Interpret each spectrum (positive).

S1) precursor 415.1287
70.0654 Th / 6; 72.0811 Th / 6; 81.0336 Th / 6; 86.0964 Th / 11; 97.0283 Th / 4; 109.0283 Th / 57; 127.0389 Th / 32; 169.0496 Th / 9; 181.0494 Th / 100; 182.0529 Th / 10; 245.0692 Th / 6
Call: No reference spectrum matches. Formula: undetermined. Fragments with one fitting formula: 86.0964 C5H12N+, 72.0811 C4H10N+, 70.0654 C4H8N+. Retention 2.8 min.

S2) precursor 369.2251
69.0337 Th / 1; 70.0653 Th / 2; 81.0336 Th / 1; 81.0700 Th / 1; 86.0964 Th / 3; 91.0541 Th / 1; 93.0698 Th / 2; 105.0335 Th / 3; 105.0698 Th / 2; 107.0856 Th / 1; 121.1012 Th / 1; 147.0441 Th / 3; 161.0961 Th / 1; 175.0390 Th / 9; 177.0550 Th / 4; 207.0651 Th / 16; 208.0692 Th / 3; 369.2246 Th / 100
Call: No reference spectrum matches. Formula: undetermined. Fragments with one fitting formula: 121.1012 C9H13+, 107.0856 C8H11+, 105.0698 C8H9+, 93.0698 C7H9+, 91.0541 C7H7+, 86.0964 C5H12N+, 81.0700 C6H9+, 70.0653 C4H8N+, 69.0337 C4H5O+. Often a marker: 86.0964 (leucine or isoleucine immonium); isomers are possible. Retention 3.3 min.

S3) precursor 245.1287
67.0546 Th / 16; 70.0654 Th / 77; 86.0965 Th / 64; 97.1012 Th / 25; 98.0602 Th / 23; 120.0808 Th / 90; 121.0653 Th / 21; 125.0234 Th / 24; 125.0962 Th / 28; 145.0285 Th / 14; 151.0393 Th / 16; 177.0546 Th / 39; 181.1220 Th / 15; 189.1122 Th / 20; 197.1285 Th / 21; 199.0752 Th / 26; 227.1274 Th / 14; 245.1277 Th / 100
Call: [M+H]+ of C14H16N2O2; probably cyclo(L-Phe-D-Pro), O=C1NC(Cc2ccccc2)C(=O)N2CCCC12 or a near isomer. Likely class: Carboxylic acids and derivatives. Retention 2.5 min.
Peaks: 67.0546 C5H7+ | 70.0654 C4H8N+ | 86.0965 C5H12N+ | 97.1012 C7H13+ | 98.0602 C5H8NO+ | 120.0808 C8H10N+ | 121.0653 C8H9O+ | 125.0962 C8H13O+ | 145.0285 C9H5O2+ | 199.0752 C13H11O2+ (CH6N2 lost) | 245.1277 C14H17N2O2+ precursor
Possible structures for C14H16N2O2 [M+H]+ (probability): cyclo(L-Phe-D-Pro), O=C1NC(Cc2ccccc2)C(=O)N2CCCC12: 81% | O=C1NC(=O)C(Cc2ccccc2)N2CCCC12: 4% | none of these: 15%

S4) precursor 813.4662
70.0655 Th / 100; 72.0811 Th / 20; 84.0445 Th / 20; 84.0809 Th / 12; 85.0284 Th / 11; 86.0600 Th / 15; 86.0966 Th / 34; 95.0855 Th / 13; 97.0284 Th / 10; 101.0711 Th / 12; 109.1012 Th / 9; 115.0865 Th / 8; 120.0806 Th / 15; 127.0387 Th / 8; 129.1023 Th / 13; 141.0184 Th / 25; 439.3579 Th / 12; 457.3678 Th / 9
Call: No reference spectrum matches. Formula: undetermined. Fragments with one fitting formula: 120.0806 C8H10N+, 115.0865 C5H11N2O+, 109.1012 C8H13+, 101.0711 C4H9N2O+, 95.0855 C7H11+, 86.0966 C5H12N+, 86.0600 C4H8NO+, 85.0284 C4H5O2+, 84.0809 C5H10N+, 84.0445 C4H6NO+, 72.0811 C4H10N+, 70.0655 C4H8N+. Often a marker: 120.0806 (phenylalanine immonium), 86.0966 (leucine or isoleucine immonium), 84.0445 (glutamate or glutamine fragment); isomers are possible. Retention 3.5 min.

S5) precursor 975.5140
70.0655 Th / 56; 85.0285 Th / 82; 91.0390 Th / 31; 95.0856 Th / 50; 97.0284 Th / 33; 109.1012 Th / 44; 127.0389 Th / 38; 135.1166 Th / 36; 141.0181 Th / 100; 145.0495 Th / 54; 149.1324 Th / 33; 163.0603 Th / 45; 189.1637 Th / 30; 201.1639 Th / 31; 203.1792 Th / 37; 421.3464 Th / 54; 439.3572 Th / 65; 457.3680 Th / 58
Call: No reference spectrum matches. Formula: undetermined. Fragments with one fitting formula: 149.1324 C11H17+, 135.1166 C10H15+, 109.1012 C8H13+, 95.0856 C7H11+, 91.0390 C3H7O3+, 85.0285 C4H5O2+, 70.0655 C4H8N+. Often a marker: 70.0655 (proline immonium); isomers are possible. Retention 3.8 min.

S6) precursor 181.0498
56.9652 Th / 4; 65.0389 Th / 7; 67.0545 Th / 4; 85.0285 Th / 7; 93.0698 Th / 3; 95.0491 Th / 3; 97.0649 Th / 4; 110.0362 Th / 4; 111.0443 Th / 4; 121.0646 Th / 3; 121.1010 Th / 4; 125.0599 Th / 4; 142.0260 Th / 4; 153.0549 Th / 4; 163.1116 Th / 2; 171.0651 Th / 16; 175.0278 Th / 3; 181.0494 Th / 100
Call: [M+H-H2O]+ of C9H10O5; best candidate, uncertain: Syringic acid, COc1cc(C(=O)O)cc(OC)c1O. Retention 2.8 min.
Peaks: 65.0389 C5H5+ | 67.0545 C5H7+ | 85.0285 C4H5O2+ (C5H4O2 lost) | 93.0698 C7H9+ (C2O4 lost) | 95.0491 C6H7O+ (C3H2O3 lost) | 97.0649 C6H9O+ (C3O3 lost) | 110.0362 C6H6O2+• | 111.0443 C6H7O2+ (C3H2O2 lost) | 125.0599 C7H9O2+ (C2O2 lost) | 142.0260 C6H6O4+• | 153.0549 C8H9O3+ (CO lost) | 181.0494 C9H9O4+ precursor
Possible structures for C9H10O5 [M+H-H2O]+ (probability): Syringic acid, COc1cc(C(=O)O)cc(OC)c1O: 55% | 3-Hydroxy-4,5-dimethoxybenzoic acid, COc1cc(C(=O)O)cc(O)c1OC: 5% | none of these: 40%

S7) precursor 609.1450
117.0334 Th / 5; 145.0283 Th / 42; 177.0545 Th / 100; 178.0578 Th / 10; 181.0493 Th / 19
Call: Ion formula probably C27H29O16+. Retention 2.7 min.
Peaks: 117.0334 C8H5O+ | 145.0283 C9H5O2+ | 177.0545 C10H9O3+ | 181.0493 C9H9O4+

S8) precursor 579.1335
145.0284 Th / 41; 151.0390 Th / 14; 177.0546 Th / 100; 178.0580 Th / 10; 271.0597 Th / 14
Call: Ion formula probably C26H27O15+. Retention 2.7 min.
Peaks: 145.0284 C9H5O2+ | 151.0390 C8H7O3+ | 177.0546 C10H9O3+ | 271.0597 C15H11O5+

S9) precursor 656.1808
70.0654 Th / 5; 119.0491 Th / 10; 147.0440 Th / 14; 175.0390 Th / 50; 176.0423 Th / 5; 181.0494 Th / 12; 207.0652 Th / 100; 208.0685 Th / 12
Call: Likely formula C28H30O17 ([M+NH4]+, ion C28H34NO17+). Likely class: Organooxygen compounds. Retention 3.0 min.
Peaks: 119.0491 C8H7O+ | 147.0440 C9H7O2+ | 175.0390 C10H7O3+ | 181.0494 C9H9O4+ | 207.0652 C11H11O4+

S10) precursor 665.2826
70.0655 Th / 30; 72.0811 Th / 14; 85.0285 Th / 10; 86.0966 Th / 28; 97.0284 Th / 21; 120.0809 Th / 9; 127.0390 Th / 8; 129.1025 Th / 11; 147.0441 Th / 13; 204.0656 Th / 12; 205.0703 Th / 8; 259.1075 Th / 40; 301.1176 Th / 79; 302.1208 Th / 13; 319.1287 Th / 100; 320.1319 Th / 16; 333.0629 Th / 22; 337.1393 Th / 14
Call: Ion formula probably C34H41N4O10+. Retention 3.1 min.
Peaks: 70.0655 C4H8N+ | 72.0811 C4H10N+ | 85.0285 C4H5O2+ | 86.0966 C5H12N+ | 97.0284 C5H5O2+ | 120.0809 C8H10N+ | 127.0390 C6H7O3+ | 129.1025 C6H13N2O+ | 147.0441 C9H7O2+ | 204.0656 C11H10NO3+ | 205.0703 C8H13O6+ | 259.1075 C14H15N2O3+ | 301.1176 C16H17N2O4+ | 319.1287 C16H19N2O5+ | 333.0629 C17H9N4O4+ | 337.1393 C16H21N2O6+

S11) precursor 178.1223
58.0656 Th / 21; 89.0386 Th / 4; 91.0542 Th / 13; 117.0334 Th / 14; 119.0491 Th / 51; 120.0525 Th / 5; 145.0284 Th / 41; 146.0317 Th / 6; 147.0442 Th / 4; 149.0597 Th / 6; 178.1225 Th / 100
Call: Likely formula C11H16NO ([M]+, ion C11H16NO+). Retention 3.4 min.
Peaks: 58.0656 C3H8N+ | 89.0386 C7H5+ (C4H11NO lost) | 91.0542 C7H7+ (C4H9NO lost) | 119.0491 C8H7O+ (C3H9N lost) | 178.1225 C11H16NO+ precursor
Possible structures for C11H16NO [M]+ (probability): (3-formylphenyl)methyl-trimethylazanium, C[N+](C)(C)Cc1cccc(C=O)c1: 28% | trimethyl(phenacyl)azanium, C[N+](C)(C)CC(=O)c1ccccc1: 17% | (2-formylphenyl)methyl-trimethylazanium, C[N+](C)(C)Cc1ccccc1C=O: 10% | (4-formylphenyl)methyl-trimethylazanium, C[N+](C)(C)Cc1ccc(C=O)cc1: 4% | none of these: 41%

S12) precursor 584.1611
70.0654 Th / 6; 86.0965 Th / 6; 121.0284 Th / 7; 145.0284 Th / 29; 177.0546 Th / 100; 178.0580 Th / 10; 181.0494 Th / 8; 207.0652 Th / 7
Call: Ion formula probably C25H30NO15+. Retention 2.4 min.
Peaks: 121.0284 C7H5O2+ | 145.0284 C9H5O2+ | 177.0546 C10H9O3+ | 181.0494 C9H9O4+ | 207.0652 C11H11O4+
Possible structures for C25H26O15 [M+NH4]+ (probability): COc1cc(C=CC(=O)OC(C(=O)O)C(O)C(O)C(OC(=O)c2cc(OC)c(O)c(OC)c2)C(=O)O)ccc1O (in silico): 9% | COc1cc(C=CC(=O)OC(C(O)C(=O)O)C(O)C(OC(=O)c2cc(OC)c(O)c(OC)c2)C(=O)O)ccc1O (in silico): 4% | none of these: 87%

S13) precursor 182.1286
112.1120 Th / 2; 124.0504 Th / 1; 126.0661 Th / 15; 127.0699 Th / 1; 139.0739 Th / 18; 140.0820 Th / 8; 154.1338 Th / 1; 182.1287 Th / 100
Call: Likely formula C9H15N3O ([M+H]+, ion C9H16N3O+). Retention 2.1 min.
Peaks: 112.1120 C7H14N+ (C2H2N2O lost) | 124.0504 C5H6N3O+ (C4H10 lost) | 126.0661 C5H8N3O+ (C4H8 lost) | 139.0739 C6H9N3O+• | 140.0820 C6H10N3O+ (C3H6 lost) | 154.1338 C8H16N3+ (CO lost) | 182.1287 C9H16N3O+ precursor

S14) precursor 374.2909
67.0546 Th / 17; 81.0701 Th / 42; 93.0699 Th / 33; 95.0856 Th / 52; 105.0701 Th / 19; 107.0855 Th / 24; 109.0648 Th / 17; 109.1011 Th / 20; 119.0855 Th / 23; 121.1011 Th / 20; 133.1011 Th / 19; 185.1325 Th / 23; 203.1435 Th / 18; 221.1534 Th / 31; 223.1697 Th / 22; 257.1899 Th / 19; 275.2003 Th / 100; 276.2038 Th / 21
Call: Likely formula C20H36O5 ([M+NH4]+, ion C20H40NO5+). Retention 3.9 min.
Peaks: 67.0546 C5H7+ | 81.0701 C6H9+ | 93.0699 C7H9+ | 95.0856 C7H11+ | 105.0701 C8H9+ | 107.0855 C8H11+ | 109.0648 C7H9O+ | 109.1011 C8H13+ | 119.0855 C9H11+ | 121.1011 C9H13+ | 133.1011 C10H13+ | 185.1325 C14H17+ | 203.1435 C14H19O+ | 257.1899 C18H25O+ | 275.2003 C18H27O2+ (C2H13NO3 lost)

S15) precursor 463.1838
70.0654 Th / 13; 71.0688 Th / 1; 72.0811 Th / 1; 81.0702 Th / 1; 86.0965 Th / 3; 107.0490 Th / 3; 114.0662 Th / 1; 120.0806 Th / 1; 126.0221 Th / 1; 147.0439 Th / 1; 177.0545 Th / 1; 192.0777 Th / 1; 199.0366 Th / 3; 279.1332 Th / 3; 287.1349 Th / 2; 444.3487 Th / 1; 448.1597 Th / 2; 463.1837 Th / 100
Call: [M+Na]+ of C24H28N2O6; best candidate, uncertain: Diferuloyl putrescine, COc1cc(C=CC(=O)NCCCCNC(=O)C=Cc2ccc(O)c(OC)c2)ccc1O. This scan alone may not settle the call. Retention 3.1 min.
Peaks: 70.0654 C4H8N+ | 72.0811 C4H10N+ | 81.0702 C6H9+ | 86.0965 C5H12N+ | 107.0490 C7H7O+ | 120.0806 C8H10N+ | 147.0439 C9H7O2+ | 177.0545 C10H9O3+ | 192.0777 C12H11NNa+ | 199.0366 C10H8NaO3+ | 287.1349 C14H20N2NaO3+ | 448.1597 C23H25N2NaO6+• | 463.1837 C24H28N2NaO6+ precursor
Possible structures for C24H28N2O6 [M+Na]+ (probability): Diferuloyl putrescine, COc1cc(C=CC(=O)NCCCCNC(=O)C=Cc2ccc(O)c(OC)c2)ccc1O: 57% | COc1ccc(C=CC(=O)NCCCCNC(=O)C=Cc2ccc(OC)c(O)c2)cc1O: 4% | none of these: 39%

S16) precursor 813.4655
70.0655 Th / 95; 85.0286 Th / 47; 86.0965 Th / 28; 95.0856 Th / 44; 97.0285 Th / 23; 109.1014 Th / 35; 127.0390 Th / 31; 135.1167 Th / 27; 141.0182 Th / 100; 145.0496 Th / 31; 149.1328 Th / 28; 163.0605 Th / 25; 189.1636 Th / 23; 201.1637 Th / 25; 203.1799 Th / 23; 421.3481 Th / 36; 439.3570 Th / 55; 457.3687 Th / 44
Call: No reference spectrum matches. Formula: undetermined. Fragments with one fitting formula: 149.1328 C11H17+, 135.1167 C10H15+, 109.1014 C8H13+, 95.0856 C7H11+, 86.0965 C5H12N+, 85.0286 C4H5O2+, 70.0655 C4H8N+. Often a marker: 86.0965 (leucine or isoleucine immonium), 70.0655 (proline immonium); isomers are possible. Retention 3.8 min.

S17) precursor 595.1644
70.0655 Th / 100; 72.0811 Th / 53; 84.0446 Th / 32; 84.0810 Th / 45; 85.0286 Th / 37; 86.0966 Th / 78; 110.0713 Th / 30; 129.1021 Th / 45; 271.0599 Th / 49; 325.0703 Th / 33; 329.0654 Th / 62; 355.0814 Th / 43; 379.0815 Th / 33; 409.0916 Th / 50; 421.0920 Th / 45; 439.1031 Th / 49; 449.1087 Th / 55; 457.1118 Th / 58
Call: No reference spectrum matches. Formula: undetermined. Losses from the precursor: C6H10O4 to 449.1087, C12H20O10 to 271.0599. Fragments with one fitting formula: 86.0966 C5H12N+, 85.0286 C4H5O2+, 84.0810 C5H10N+, 84.0446 C4H6NO+, 72.0811 C4H10N+, 70.0655 C4H8N+. Often a marker: 86.0966 (leucine or isoleucine immonium), 84.0810 (lysine or pipecolate immonium), 84.0446 (glutamate or glutamine fragment); isomers are possible. Retention 2.3 min.

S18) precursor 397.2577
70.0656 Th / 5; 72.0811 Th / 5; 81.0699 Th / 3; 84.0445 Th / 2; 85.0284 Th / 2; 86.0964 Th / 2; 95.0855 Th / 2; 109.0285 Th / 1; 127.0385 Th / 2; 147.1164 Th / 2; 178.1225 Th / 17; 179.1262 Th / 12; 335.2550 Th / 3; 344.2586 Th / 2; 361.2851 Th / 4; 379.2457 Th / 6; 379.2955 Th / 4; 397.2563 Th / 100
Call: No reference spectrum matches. Formula: undetermined. Losses from the precursor: H2O to 379.2457. Fragments with one fitting formula: 147.1164 C11H15+, 95.0855 C7H11+, 86.0964 C5H12N+, 85.0284 C4H5O2+, 84.0445 C4H6NO+, 81.0699 C6H9+, 72.0811 C4H10N+, 70.0656 C4H8N+. Often a marker: 70.0656 (proline immonium); isomers are possible. Retention 3.4 min.

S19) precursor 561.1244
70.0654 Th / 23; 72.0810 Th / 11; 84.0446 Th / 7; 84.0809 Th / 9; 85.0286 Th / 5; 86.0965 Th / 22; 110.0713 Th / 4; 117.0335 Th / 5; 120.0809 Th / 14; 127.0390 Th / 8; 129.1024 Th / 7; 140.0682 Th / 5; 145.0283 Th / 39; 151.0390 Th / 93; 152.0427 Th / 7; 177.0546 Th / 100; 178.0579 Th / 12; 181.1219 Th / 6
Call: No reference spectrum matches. Formula: undetermined. Fragments with one fitting formula: 120.0809 C8H10N+, 86.0965 C5H12N+, 84.0809 C5H10N+, 84.0446 C4H6NO+, 72.0810 C4H10N+, 70.0654 C4H8N+. Often a marker: 70.0654 (proline immonium); isomers are possible. Retention 3.0 min.

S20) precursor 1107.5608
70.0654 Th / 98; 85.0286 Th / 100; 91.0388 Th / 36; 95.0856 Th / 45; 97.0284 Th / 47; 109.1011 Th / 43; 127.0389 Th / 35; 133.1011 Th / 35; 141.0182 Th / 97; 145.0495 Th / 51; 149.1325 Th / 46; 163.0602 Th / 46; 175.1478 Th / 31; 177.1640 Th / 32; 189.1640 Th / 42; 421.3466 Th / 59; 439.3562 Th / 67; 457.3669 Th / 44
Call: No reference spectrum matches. Formula: undetermined. Fragments with one fitting formula: 149.1325 C11H17+, 133.1011 C10H13+, 109.1011 C8H13+, 95.0856 C7H11+, 91.0388 C3H7O3+, 85.0286 C4H5O2+, 70.0654 C4H8N+. Often a marker: 70.0654 (proline immonium); isomers are possible. Retention 3.7 min.

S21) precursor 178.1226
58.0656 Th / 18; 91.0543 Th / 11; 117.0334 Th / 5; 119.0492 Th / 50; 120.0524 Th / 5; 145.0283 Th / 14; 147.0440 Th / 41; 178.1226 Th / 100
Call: Likely formula C11H16NO ([M]+, ion C11H16NO+). Retention 3.3 min.
Peaks: 58.0656 C3H8N+ | 91.0543 C7H7+ (C4H9NO lost) | 119.0492 C8H7O+ (C3H9N lost) | 178.1226 C11H16NO+ precursor
Possible structures for C11H16NO [M]+ (probability): (2-formylphenyl)methyl-trimethylazanium, C[N+](C)(C)Cc1ccccc1C=O: 31% | trimethyl(phenacyl)azanium, C[N+](C)(C)CC(=O)c1ccccc1: 18% | (3-formylphenyl)methyl-trimethylazanium, C[N+](C)(C)Cc1cccc(C=O)c1: 11% | none of these: 40%

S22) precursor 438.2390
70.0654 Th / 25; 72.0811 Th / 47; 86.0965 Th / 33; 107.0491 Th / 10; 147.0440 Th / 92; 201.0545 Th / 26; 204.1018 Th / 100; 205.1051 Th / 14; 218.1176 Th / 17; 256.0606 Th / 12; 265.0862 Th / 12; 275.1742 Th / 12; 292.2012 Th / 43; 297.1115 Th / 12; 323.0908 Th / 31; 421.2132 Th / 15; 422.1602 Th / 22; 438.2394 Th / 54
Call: [M+H]+ of C25H31N3O4; probably Dicoumaroyl Spermidine, O=C(C=Cc1ccc(O)cc1)NCCCCNCCCNC(=O)C=Cc1ccc(O)cc1 or a near isomer. Retention 2.6 min.
Peaks: 70.0654 C4H8N+ | 72.0811 C4H10N+ | 86.0965 C5H12N+ | 107.0491 C7H7O+ | 147.0440 C9H7O2+ | 201.0545 C12H9O3+ | 204.1018 C12H14NO2+ | 218.1176 C13H16NO2+ | 256.0606 C14H10NO4+ | 265.0862 C17H13O3+ | 275.1742 C16H23N2O2+ | 292.2012 C16H26N3O2+ | 297.1115 C18H17O4+ | 421.2132 C25H29N2O4+ (NH3 lost) | 438.2394 C25H32N3O4+ precursor
Possible structures for C25H31N3O4 [M+H]+ (probability): Dicoumaroyl Spermidine, O=C(C=Cc1ccc(O)cc1)NCCCCNCCCNC(=O)C=Cc1ccc(O)cc1: 41% | O=C1CC(c2ccc(O)cc2)NCCCN(C(=O)C=Cc2ccc(O)cc2)CCCCN1: 10% | none of these: 49%

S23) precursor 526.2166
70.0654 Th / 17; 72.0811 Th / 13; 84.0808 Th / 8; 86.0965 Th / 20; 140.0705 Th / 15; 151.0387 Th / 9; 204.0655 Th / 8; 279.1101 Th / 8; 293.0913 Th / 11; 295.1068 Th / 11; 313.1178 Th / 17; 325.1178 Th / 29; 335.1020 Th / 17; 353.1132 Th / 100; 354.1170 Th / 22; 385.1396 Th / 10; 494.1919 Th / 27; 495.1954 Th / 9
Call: Ion formula probably C27H32N3O8+. Retention 2.8 min.
Peaks: 70.0654 C4H8N+ | 72.0811 C4H10N+ | 84.0808 C5H10N+ | 86.0965 C5H12N+ | 140.0705 C7H10NO2+ | 151.0387 C8H7O3+ | 204.0655 C11H10NO3+ | 293.0913 C17H13N2O3+ | 295.1068 C17H15N2O3+ | 313.1178 C17H17N2O4+ | 325.1178 C18H17N2O4+ | 335.1020 C19H15N2O4+ | 353.1132 C19H17N2O5+ | 385.1396 C20H21N2O6+ | 494.1919 C26H28N3O7+ (CH4O lost)

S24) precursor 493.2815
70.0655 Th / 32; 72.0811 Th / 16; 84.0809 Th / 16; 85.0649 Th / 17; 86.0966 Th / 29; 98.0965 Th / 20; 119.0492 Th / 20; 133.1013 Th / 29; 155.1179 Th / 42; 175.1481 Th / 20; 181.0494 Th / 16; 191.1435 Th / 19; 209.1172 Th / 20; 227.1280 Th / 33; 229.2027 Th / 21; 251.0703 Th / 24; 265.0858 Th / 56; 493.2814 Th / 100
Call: Ion formula probably C28H37N4O4+. Retention 2.3 min.
Peaks: 70.0655 C4H8N+ | 72.0811 C4H10N+ | 84.0809 C5H10N+ | 85.0649 C5H9O+ | 86.0966 C5H12N+ | 98.0965 C6H12N+ | 119.0492 C8H7O+ | 133.1013 C10H13+ | 155.1179 C8H15N2O+ | 175.1481 C13H19+ | 181.0494 C9H9O4+ | 191.1435 C13H19O+ | 209.1172 C12H17O3+ | 229.2027 C11H25N4O+ | 251.0703 C16H11O3+ | 265.0858 C17H13O3+ | 493.2814 C28H37N4O4+ precursor
Possible structures for C28H36N4O4 [M+H]+ (probability): O=C1C2c3cc(ccc3OC2c2ccc(O)cc2)C2CC(O)=NCCCN1CCCCNCCCN2: 40% | none of these: 60%

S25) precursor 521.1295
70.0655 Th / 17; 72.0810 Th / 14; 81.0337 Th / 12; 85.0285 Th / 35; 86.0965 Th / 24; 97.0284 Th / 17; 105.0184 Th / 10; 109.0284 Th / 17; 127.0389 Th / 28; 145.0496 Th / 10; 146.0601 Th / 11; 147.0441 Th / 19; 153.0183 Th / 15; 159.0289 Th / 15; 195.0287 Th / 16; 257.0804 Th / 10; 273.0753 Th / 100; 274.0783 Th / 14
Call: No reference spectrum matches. Formula: undetermined. Fragments with one fitting formula: 105.0184 C3H5O4+, 86.0965 C5H12N+, 85.0285 C4H5O2+, 72.0810 C4H10N+, 70.0655 C4H8N+. Often a marker: 86.0965 (leucine or isoleucine immonium), 70.0655 (proline immonium); isomers are possible. Retention 2.7 min.

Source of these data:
Source: Mus musculus
Acquired on: Q Exactive
Preparation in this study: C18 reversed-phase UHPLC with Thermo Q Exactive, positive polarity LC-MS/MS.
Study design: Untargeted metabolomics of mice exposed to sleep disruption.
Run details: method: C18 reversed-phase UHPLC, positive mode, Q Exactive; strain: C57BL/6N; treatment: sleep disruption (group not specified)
Dataset: ONR MouseStudy
Tags: Sleep disruption
